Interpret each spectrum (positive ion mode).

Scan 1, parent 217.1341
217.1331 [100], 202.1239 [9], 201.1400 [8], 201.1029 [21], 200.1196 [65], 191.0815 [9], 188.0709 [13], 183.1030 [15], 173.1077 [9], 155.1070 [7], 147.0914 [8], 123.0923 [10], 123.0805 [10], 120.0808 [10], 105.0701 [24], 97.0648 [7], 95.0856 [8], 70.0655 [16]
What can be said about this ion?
Best ion formula, uncertain: C13H17N2O+. A better scan would help confirm this. Elutes at 2.1 min.

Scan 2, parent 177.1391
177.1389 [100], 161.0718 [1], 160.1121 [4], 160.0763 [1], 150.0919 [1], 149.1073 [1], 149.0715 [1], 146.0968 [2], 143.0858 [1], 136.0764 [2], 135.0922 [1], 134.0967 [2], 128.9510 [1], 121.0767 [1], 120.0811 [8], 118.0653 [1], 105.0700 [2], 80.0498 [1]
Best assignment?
C11H17N2+; most likely C11H16N2 as [M+H]+. No structure assigned. Confidence 0.75. Elutes at 2.1 min.
Fragment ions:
80.0498 = C5H6N+ (C6H11N lost)
105.0700 = C8H9+ (C3H8N2 lost)
118.0653 = C8H8N+ (C3H9N lost)
120.0811 = C8H10N+ (C3H7N lost)
121.0767 = C7H9N2+ (C4H8 lost)
134.0967 = C9H12N+ (C2H5N lost)
135.0922 = C8H11N2+ (C3H6 lost)
146.0968 = C10H12N+ (CH5N lost)
149.1073 = C9H13N2+ (C2H4 lost)
160.1121 = C11H14N+ (NH3 lost)
177.1389 = precursor

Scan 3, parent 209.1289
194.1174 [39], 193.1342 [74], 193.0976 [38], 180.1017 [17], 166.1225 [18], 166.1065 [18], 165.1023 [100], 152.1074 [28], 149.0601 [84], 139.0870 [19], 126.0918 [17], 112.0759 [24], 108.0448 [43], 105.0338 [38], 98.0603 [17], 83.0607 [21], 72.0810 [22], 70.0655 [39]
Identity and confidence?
Ion formula C11H17N2O2+; adduct and structure open. A better scan would help confirm this. Confidence 0.95. Elutes at 2.1 min.
Fragment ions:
70.0655 = C4H8N+
72.0810 = C4H10N+
83.0607 = C4H7N2+
98.0603 = C5H8NO+
105.0338 = C7H5O+
108.0448 = C6H6NO+
112.0759 = C6H10NO+ (C5H7NO lost)
126.0918 = C7H12NO+ (C4H5NO lost)
139.0870 = C7H11N2O+ (C4H6O lost)
149.0601 = C9H9O2+ (C2H8N2 lost)
152.1074 = C9H14NO+ (C2H3NO lost)
165.1023 = C9H13N2O+ (C2H4O lost)
166.1225 = C10H16NO+ (HNCO lost)
180.1017 = C10H14NO2+ (CH3N lost)
193.0976 = C10H13N2O2+ (CH4 lost)

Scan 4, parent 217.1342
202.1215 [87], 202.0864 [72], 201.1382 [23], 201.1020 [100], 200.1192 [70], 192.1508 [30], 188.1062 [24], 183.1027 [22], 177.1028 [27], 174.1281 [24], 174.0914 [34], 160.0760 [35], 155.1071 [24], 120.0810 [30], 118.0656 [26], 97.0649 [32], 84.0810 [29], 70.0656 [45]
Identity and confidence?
Best ion formula, uncertain: C13H17N2O+. A better scan would help confirm this. Confidence 0.77. Elutes at 2.1 min.
Fragment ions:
70.0656 = C4H8N+
84.0810 = C5H10N+
97.0649 = C6H9O+
118.0656 = C8H8N+ (C5H9NO lost)
120.0810 = C8H10N+ (C5H7NO lost)
160.0760 = C10H10NO+ (C3H7N lost)
174.0914 = C11H12NO+ (C2H5N lost)
174.1281 = C12H16N+ (HNCO lost)
177.1028 = C10H13N2O+ (C3H4 lost)
201.1020 = C12H13N2O+ (CH4 lost)

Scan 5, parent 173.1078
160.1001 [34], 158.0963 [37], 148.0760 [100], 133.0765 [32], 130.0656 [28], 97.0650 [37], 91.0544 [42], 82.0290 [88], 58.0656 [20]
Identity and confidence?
Best ion formula, uncertain: C11H13N2+. A better scan would help confirm this. Some main peaks are unassigned, so the spectrum may be mixed. Elutes at 2.1 min.

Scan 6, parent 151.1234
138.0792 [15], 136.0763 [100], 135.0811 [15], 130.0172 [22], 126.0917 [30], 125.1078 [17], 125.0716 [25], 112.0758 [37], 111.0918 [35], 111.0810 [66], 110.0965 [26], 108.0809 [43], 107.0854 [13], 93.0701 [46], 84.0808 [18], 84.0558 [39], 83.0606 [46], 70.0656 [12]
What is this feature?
Ion formula C9H15N2+; adduct and structure open. A better scan would help confirm this. Some main peaks are unassigned, so the spectrum may be mixed. Elutes at 2.1 min.

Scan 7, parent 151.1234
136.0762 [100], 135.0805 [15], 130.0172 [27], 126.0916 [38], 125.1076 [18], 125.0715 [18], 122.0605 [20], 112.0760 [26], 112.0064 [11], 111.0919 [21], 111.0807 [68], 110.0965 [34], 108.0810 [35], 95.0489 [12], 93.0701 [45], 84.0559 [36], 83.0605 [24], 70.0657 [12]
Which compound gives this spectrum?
Ion formula C9H15N2+; adduct and structure open. A better scan would help confirm this. Some main peaks are unassigned, so the spectrum may be mixed. Elutes at 2.2 min.

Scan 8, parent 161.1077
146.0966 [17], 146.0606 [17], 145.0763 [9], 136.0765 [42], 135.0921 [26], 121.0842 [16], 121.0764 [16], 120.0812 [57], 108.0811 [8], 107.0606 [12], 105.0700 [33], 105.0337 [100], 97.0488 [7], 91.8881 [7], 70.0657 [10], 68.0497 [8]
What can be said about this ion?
Best ion formula, uncertain: C10H13N2+. Some main peaks are unassigned, so the spectrum may be mixed. Elutes at 2.2 min.

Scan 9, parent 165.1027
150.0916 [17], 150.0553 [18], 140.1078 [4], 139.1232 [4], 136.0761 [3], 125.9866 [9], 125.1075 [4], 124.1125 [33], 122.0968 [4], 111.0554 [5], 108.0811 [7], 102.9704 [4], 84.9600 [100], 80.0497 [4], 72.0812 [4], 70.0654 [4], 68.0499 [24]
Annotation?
Best ion formula, uncertain: C9H13N2O+. A better scan would help confirm this. Some main peaks are unassigned, so the spectrum may be mixed. Elutes at 2.2 min.

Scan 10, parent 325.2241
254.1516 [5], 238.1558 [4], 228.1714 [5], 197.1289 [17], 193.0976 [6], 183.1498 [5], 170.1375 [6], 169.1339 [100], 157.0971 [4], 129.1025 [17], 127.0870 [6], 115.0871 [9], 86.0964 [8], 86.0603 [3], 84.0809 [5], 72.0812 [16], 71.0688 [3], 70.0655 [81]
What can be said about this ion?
C16H29N4O3+; most likely C16H28N4O3 as [M+H]+. No structure assigned. Confidence 0.90. Elutes at 2.2 min.
Fragment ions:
70.0655 = C4H8N+
72.0812 = C4H10N+
84.0809 = C5H10N+
86.0964 = C5H12N+
115.0871 = C5H11N2O+
127.0870 = C6H11N2O+
129.1025 = C6H13N2O+
169.1339 = C9H17N2O+
183.1498 = C10H19N2O+
193.0976 = C10H13N2O2+
197.1289 = C10H17N2O2+
228.1714 = C11H22N3O2+ (C5H7NO lost)

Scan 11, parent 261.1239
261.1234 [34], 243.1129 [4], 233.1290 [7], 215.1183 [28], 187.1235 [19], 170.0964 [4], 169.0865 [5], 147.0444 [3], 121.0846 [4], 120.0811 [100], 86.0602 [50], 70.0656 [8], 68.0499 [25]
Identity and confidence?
Likely cyclo(-L-Phe-D-6-Hyp), O=C1C(Cc2ccccc2)N=C(O)C2(O)CCCN12 or a close isomer (C14H16N2O3, [M+H]+). Class: Carboxylic acids and derivatives. Confidence 0.73. Elutes at 2.2 min.
Structure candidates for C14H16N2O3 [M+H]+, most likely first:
30% cyclo(Phe-4-Hyp), O=C1C(Cc2ccccc2)N=C(O)C2CC(O)CN12
22% cyclo(-L-Phe-D-6-Hyp), O=C1C(Cc2ccccc2)N=C(O)C2(O)CCCN12
8% O=C1NC(Cc2ccccc2)C(=O)N2CCC(O)C12
6% 3S-hydroxylcyclo(S-Pro-S-Phe), O=C1NC(Cc2ccccc2)C(=O)N2C(O)CCC12
34% none of these
Fragment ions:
68.0499 = C4H6N+
70.0656 = C4H8N+
86.0602 = C4H8NO+
120.0811 = C8H10N+
169.0865 = C9H13O3+ (C5H4N2 lost)
170.0964 = C12H12N+ (C2H5NO3 lost)
187.1235 = C12H15N2+ (C2H2O3 lost)
215.1183 = C13H15N2O+ (CH2O2 lost)
233.1290 = C13H17N2O2+ (CO lost)
243.1129 = C14H15N2O2+ (H2O lost)
261.1234 = precursor

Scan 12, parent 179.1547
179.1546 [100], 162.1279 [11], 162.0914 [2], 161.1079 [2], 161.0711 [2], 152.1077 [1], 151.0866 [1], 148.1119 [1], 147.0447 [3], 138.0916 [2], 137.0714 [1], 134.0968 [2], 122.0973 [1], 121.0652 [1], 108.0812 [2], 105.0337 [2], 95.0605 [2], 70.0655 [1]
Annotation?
Best ion formula, uncertain: C11H19N2+. Confidence 0.77. Elutes at 2.2 min.
Fragment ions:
70.0655 = C4H8N+
95.0605 = C5H7N2+ (C6H12 lost)
108.0812 = C7H10N+ (C4H9N lost)
122.0973 = C8H12N+ (C3H7N lost)
134.0968 = C9H12N+ (C2H7N lost)
148.1119 = C10H14N+ (CH5N lost)
162.1279 = C11H16N+ (NH3 lost)
179.1546 = precursor

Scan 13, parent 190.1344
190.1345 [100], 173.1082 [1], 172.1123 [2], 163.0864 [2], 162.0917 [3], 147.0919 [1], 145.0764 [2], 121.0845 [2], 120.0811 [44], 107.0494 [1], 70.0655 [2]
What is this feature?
Ion formula C11H16N3+; adduct and structure open. A better scan would help confirm this. Confidence 0.92. Elutes at 2.2 min.
Fragment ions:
70.0655 = C4H8N+
120.0811 = C8H10N+ (C3H6N2 lost)
145.0764 = C9H9N2+ (C2H7N lost)
190.1345 = precursor

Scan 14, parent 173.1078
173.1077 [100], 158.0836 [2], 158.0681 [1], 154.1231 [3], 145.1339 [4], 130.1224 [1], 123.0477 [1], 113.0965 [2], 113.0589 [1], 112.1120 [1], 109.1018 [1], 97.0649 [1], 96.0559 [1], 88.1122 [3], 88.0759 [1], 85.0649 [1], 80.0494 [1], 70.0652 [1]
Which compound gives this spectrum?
Ion formula C11H13N2+; adduct and structure open. A better scan would help confirm this. Elutes at 2.2 min.

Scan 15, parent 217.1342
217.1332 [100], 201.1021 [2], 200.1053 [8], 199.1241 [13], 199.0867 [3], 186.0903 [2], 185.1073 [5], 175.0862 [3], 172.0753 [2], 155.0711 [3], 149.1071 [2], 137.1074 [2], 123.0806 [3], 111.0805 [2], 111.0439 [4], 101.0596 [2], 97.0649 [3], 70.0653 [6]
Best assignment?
C13H17N2O+; most likely C13H16N2O as [M+H]+. No structure assigned. Confidence 0.76. Elutes at 2.2 min.
Fragment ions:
70.0653 = C4H8N+
97.0649 = C6H9O+
111.0805 = C7H11O+
123.0806 = C8H11O+ (C5H6N2 lost)
137.1074 = C8H13N2+ (C5H4O lost)
149.1071 = C9H13N2+ (C4H4O lost)
172.0753 = C11H10NO+ (C2H7N lost)
175.0862 = C10H11N2O+ (C3H6 lost)
185.1073 = C12H13N2+ (CH4O lost)
199.1241 = C13H15N2+ (H2O lost)
201.1021 = C12H13N2O+ (CH4 lost)
217.1332 = precursor

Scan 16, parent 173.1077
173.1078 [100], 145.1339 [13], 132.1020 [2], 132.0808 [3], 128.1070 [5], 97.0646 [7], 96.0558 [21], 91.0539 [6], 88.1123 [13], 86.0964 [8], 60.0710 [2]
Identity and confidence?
Best ion formula, uncertain: C11H13N2+. A better scan would help confirm this. Elutes at 2.2 min.

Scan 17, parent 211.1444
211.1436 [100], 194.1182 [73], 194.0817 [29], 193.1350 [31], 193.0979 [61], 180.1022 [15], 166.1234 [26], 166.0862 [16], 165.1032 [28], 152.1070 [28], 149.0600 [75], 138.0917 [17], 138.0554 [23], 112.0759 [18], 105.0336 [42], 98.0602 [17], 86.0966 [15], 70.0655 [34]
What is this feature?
C11H19N2O2+; most likely C11H18N2O2 as [M+H]+. No structure assigned. Confidence 0.76. Elutes at 2.2 min.
Fragment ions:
70.0655 = C4H8N+
86.0966 = C5H12N+
98.0602 = C5H8NO+
105.0336 = C7H5O+
112.0759 = C6H10NO+ (C5H9NO lost)
138.0554 = C7H8NO2+ (C4H11N lost)
138.0917 = C8H12NO+ (C3H7NO lost)
152.1070 = C9H14NO+ (C2H5NO lost)
165.1032 = C9H13N2O+ (C2H6O lost)
166.0862 = C9H12NO2+ (C2H7N lost)
166.1234 = C10H16NO+ (CH3NO lost)
180.1022 = C10H14NO2+ (CH5N lost)
193.1350 = C11H17N2O+ (H2O lost)
194.1182 = C11H16NO2+ (NH3 lost)
211.1436 = precursor

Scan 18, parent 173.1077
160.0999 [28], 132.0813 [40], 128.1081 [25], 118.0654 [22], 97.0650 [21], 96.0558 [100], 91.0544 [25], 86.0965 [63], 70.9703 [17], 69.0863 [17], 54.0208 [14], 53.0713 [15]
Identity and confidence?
Best ion formula, uncertain: C11H13N2+. A better scan would help confirm this. Some main peaks are unassigned, so the spectrum may be mixed. Elutes at 2.2 min.

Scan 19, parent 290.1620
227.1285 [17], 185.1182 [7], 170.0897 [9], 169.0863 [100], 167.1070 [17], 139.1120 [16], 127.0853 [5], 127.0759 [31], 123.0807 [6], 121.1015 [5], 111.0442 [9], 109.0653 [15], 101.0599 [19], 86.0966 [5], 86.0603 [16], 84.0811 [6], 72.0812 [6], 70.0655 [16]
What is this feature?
By mass alone: 139.1120 C9H15O+, 127.0759 C7H11O2+, 123.0807 C8H11O+, 121.1015 C9H13+, 111.0442 C6H7O2+, 109.0653 C7H9O+, 101.0599 C5H9O2+, 86.0966 C5H12N+, 86.0603 C4H8NO+, 84.0811 C5H10N+, 72.0812 C4H10N+, 70.0655 C4H8N+. Often a marker: 70.0655 (proline immonium); isomers are possible. Elutes at 2.2 min.

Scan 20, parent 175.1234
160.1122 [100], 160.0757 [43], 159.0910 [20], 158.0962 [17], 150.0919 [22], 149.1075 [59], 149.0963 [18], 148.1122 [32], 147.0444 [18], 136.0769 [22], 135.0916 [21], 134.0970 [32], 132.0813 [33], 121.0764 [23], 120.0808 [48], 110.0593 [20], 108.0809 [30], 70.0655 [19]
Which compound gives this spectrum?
Ion formula C11H15N2+; adduct and structure open. Confidence 0.91. Elutes at 2.2 min.
Fragment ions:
70.0655 = C4H8N+
108.0809 = C7H10N+ (C4H5N lost)
120.0808 = C8H10N+ (C3H5N lost)
121.0764 = C7H9N2+ (C4H6 lost)
132.0813 = C9H10N+ (C2H5N lost)
134.0970 = C9H12N+ (C2H3N lost)
135.0916 = C8H11N2+ (C3H4 lost)
148.1122 = C10H14N+ (HCN lost)
149.1075 = C9H13N2+ (C2H2 lost)
158.0962 = C11H12N+ (NH3 lost)

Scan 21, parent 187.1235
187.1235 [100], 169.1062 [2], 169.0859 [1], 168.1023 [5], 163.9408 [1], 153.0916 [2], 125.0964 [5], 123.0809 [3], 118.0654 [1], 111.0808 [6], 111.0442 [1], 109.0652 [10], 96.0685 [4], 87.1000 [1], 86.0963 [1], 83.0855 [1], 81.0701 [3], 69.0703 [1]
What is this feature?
Best ion formula, uncertain: C12H15N2+. Another ion of the same compound would help confirm this. Elutes at 2.3 min.

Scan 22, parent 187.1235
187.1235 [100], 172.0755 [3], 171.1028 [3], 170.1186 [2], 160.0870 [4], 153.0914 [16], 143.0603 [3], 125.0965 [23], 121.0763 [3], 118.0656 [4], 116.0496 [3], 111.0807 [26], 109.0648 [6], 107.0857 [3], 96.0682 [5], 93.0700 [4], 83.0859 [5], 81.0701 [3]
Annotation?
By mass alone: 143.0603 C9H7N2+, 121.0763 C7H9N2+, 118.0656 C8H8N+, 116.0496 C8H6N+, 107.0857 C8H11+, 93.0700 C7H9+, 83.0859 C6H11+, 81.0701 C6H9+. Elutes at 2.3 min.

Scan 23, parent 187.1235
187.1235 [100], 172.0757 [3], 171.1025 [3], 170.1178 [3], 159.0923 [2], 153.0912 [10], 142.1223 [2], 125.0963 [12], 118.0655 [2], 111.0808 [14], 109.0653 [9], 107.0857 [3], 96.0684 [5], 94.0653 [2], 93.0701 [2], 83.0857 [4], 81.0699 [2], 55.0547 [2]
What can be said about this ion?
Neutral losses: C2H4 to 159.0923. By mass alone: 159.0923 C10H11N2+, 118.0655 C8H8N+, 107.0857 C8H11+, 94.0653 C6H8N+, 93.0701 C7H9+, 83.0857 C6H11+, 81.0699 C6H9+, 55.0547 C4H7+. Elutes at 2.3 min.

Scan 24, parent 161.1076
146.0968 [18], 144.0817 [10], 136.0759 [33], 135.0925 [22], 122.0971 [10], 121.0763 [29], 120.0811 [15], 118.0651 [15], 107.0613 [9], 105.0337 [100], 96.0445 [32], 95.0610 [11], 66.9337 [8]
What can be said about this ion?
Best ion formula, uncertain: C10H13N2+. A better scan would help confirm this. Some main peaks are unassigned, so the spectrum may be mixed. Elutes at 2.3 min.

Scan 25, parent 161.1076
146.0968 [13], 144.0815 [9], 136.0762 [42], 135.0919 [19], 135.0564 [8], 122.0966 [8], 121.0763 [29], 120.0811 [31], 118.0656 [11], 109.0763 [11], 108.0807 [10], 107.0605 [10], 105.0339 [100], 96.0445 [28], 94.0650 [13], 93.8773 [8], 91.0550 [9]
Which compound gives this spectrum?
Best ion formula, uncertain: C10H13N2+. A better scan would help confirm this. Some main peaks are unassigned, so the spectrum may be mixed. Elutes at 2.3 min.

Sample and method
Sample origin: Homo sapiens
Instrument: Q Exactive
Preparation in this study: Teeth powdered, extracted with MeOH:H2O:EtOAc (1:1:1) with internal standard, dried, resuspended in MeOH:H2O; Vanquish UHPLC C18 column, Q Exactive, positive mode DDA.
Treatment: hydrogen peroxide bleaching
Method: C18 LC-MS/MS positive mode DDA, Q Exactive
Material: tooth crown (enamel and dentin)
Dataset: phase 3 300 human teeth samples
